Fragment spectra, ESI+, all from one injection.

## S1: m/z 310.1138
MAJOR (>50%): 138.0552 [C7H8NO2+ loss of C4H12O7]; 251.0699. MODERATE (15-50%): 96.0443 [C5H6NO+]; 126.0549 [C6H8NO2+ loss of C5H12O7]; 144.0655 [C6H10NO3+ loss of C5H10O6]; 168.0656 [C8H10NO3+ loss of C3H10O6]; 186.0766 [C8H12NO4+ loss of C3H8O5]; 204.0871 [C8H14NO5+ loss of C3H6O4]. MINOR (<15%): 69.0336 [C4H5O+]; 81.0335 [C5H5O+]; 84.0443 [C4H6NO+]; 97.0292 [C5H5O2+]; 98.0603 [C5H8NO+]; 109.0285 [C6H5O2+]; 139.0584; 223.0749; 252.0735.
-> C11H20NO9+; most likely C11H19NO9 as [M+H]+. No structure assigned. Estimated probability 0.85. RT = 82 s.
Candidates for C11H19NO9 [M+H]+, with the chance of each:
- CC(=O)NC1C(OC(CO)C(=O)O)OC(CO)C(O)C1O (in silico): 0.13
- CC(=O)NC1C(OCC(O)C(=O)O)OC(CO)C(O)C1O (in silico): 0.05
- CC(=O)NC1C(O)OC(CO)C(O)C1OC(CO)C(=O)O (in silico): 0.04
- none of these: 0.78

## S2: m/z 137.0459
MAJOR (>50%): 137.0462 [C5H5N4O+ (precursor)]. MODERATE (15-50%): 121.0400. MINOR (<15%): 93.0447; 94.0400 [C4H4N3+ loss of HNCO]; 110.0350 [C4H4N3O+ loss of HCN]; 119.0355 [C5H3N4+ loss of H2O].
-> C5H5N4O+; most likely C5H4N4O as [M+H]+. No structure assigned. Estimated probability 0.98. RT = 99 s.
Candidates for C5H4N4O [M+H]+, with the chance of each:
- Hypoxanthine, Oc1ncnc2nc[nH]c12: 0.32
- Allopurinol, Oc1ncnc2n[nH]cc12: 0.11
- 2-Hydroxypurine, O=c1ncc2[nH]cnc2[nH]1: 0.05
- none of these: 0.52

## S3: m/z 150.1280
MAJOR (>50%): 150.1279 [C10H16N+ (precursor)]. MODERATE (15-50%): 148.1124. MINOR (<15%): 65.0382 [C5H5+ loss of C5H11N]; 77.0384 [C6H5+ loss of C4H11N]; 79.0541 [C6H7+ loss of C4H9N]; 84.0808 [C5H10N+ loss of C5H6]; 91.0540 [C7H7+ loss of C3H9N]; 94.0652 [C6H8N+ loss of C4H8]; 105.0700 [C8H9+ loss of C2H7N]; 106.0653 [C7H8N+ loss of C3H8]; 107.0723; 107.0859 [C8H11+ loss of C2H5N]; 108.0808 [C7H10N+ loss of C3H6]; 120.0809 [C8H10N+ loss of C2H6]; 121.0883 [C8H11N+•]; 122.0967 [C8H12N+ loss of C2H4]; 134.0968 [C9H12N+ loss of CH4]; 135.1027.
-> Composition C10H16N+; not identified further. Estimated probability 1.00. RT = 325 s

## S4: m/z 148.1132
MAJOR (>50%): 148.1121 [C10H14N+ (precursor)]. MODERATE (15-50%): 120.0808 [C8H10N+ loss of C2H4]; 134.0965 [C9H12N+ loss of CH2]. MINOR (<15%): 65.0385 [C5H5+ loss of C5H9N]; 77.0383 [C6H5+ loss of C4H9N]; 79.0541 [C6H7+ loss of C4H7N]; 80.0493 [C5H6N+ loss of C5H8]; 84.0808 [C5H10N+ loss of C5H4]; 91.0542 [C7H7+ loss of C3H7N]; 93.0699 [C7H9+ loss of C3H5N]; 105.0448; 105.0701 [C8H9+ loss of C2H5N]; 106.0653 [C7H8N+ loss of C3H6]; 107.0731 [C7H9N+•]; 107.0856 [C8H11+ loss of C2H3N]; 108.0807 [C7H10N+ loss of C3H4]; 121.0886 [C8H11N+•]; 122.0965 [C8H12N+ loss of C2H2].
-> Tentative composition C10H14N+. Estimated probability 0.76. RT = 330 s

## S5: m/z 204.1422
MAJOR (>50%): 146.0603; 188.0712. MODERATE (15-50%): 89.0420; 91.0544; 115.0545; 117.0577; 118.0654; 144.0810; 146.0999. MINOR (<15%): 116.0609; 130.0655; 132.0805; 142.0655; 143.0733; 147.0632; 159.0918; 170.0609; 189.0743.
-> Formula: undetermined. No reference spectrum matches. RT = 357 s

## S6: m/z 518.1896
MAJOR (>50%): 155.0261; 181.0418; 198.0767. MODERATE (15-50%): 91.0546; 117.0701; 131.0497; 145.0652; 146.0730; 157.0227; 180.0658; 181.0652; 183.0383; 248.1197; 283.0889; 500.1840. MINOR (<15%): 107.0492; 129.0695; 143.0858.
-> Likely calcium adduct ion: CaC16H38N4O10S+. Estimated probability 0.66. RT = 806 s

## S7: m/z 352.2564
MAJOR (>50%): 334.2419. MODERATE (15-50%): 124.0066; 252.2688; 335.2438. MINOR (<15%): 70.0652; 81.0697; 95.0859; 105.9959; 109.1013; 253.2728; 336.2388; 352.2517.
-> Small ions: 95.0859 C7H11+, 81.0697 C6H9+. Formula: undetermined. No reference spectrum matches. RT = 885 s

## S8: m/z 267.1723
MAJOR (>50%): 98.9844 [H4O4P+ loss of C12H24]. MINOR (<15%): 80.9736 [H2O3P+ loss of C12H26O].
-> C12H28O4P+; most likely C12H27O4P as [M+H]+. No structure assigned. Class: Organic phosphoric acids and derivatives. Estimated probability 0.97. RT = 902 s.
Candidates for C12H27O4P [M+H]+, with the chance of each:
- Tributyl phosphate, CCCCOP(=O)(OCCCC)OCCCC: 0.30
- Triisobutyl phosphate, CC(C)COP(=O)(OCC(C)C)OCC(C)C: 0.11
- none of these: 0.59

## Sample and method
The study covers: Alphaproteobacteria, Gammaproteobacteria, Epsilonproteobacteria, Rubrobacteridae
MS platform: maXis
Preparation in this study: Cultures (100 mL, mostly ASW/HD 1:10) grown 3-5 days; biomass extracted with acetone, reconstituted in acetonitrile; UPLC C18 column, positive ESI, Bruker maXis HD QToF, data-dependent MS/MS.
Extract: acetone extract of biomass
Material: bacterial cells
Method: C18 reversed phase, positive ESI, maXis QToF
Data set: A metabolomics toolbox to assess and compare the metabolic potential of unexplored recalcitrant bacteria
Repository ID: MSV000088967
